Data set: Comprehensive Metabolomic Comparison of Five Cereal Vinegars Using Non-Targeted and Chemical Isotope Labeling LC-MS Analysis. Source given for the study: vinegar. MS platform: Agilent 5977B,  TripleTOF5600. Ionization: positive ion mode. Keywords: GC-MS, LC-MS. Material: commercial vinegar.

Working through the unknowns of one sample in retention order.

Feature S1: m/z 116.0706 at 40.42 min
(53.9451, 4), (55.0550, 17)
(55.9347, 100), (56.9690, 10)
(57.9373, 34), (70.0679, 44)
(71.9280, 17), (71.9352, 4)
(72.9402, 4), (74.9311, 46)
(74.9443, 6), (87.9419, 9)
The ion is C5H10NO2+. Some main peaks are unassigned, so the spectrum may be mixed.

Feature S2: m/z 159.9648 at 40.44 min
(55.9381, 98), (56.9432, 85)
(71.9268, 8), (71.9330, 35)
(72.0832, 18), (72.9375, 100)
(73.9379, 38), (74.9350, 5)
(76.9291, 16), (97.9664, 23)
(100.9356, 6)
Reads as inorganic or metal-containing ion.

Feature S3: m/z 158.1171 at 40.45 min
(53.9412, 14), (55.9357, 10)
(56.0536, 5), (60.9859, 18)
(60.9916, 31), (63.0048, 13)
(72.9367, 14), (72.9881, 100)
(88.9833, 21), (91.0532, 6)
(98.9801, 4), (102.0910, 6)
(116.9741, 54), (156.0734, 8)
Ion formula probably C8H16NO2+. Some main peaks are unassigned, so the spectrum may be mixed.

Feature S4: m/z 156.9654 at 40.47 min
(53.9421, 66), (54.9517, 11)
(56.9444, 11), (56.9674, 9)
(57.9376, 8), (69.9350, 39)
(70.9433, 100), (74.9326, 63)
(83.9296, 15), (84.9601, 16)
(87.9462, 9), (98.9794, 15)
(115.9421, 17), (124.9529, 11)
Reads as inorganic or metal-containing ion.

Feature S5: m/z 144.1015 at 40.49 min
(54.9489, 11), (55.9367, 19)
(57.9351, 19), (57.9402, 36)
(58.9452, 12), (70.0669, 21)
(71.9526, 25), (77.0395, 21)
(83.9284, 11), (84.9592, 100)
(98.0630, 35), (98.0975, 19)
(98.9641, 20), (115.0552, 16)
The ion is C7H14NO2+. Some main peaks are unassigned, so the spectrum may be mixed.

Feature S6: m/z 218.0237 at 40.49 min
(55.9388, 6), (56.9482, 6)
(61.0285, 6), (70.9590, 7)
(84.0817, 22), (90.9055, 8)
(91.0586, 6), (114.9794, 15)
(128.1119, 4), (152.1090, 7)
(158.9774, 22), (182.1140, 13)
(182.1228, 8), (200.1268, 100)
Fragments with one fitting formula: 61.0285 C2H5O2+. No confident formula. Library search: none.

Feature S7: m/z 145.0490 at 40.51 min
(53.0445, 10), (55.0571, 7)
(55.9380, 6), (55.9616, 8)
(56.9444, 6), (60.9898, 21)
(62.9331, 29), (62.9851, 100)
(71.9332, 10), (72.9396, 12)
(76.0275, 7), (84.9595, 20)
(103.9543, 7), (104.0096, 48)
The ion is C6H9O4+. Some main peaks are unassigned, so the spectrum may be mixed.

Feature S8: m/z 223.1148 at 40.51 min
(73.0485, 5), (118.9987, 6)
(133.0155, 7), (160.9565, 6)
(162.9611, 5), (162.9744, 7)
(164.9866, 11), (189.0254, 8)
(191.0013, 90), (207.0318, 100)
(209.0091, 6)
Reads as siloxane background ion.
